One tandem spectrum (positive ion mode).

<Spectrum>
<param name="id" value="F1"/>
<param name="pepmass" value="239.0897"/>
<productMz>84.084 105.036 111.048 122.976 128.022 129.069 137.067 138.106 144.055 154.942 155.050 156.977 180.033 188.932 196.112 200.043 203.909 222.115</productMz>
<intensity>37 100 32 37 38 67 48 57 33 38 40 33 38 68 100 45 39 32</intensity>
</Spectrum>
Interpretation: Best ion formula, uncertain: C10H16NaO5+. This ion alone may not settle the call. Some main peaks are unassigned, so the spectrum may be mixed. Eluted at 31 s.

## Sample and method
Sample origin: Mus musculus
MS platform: maXis
Preparation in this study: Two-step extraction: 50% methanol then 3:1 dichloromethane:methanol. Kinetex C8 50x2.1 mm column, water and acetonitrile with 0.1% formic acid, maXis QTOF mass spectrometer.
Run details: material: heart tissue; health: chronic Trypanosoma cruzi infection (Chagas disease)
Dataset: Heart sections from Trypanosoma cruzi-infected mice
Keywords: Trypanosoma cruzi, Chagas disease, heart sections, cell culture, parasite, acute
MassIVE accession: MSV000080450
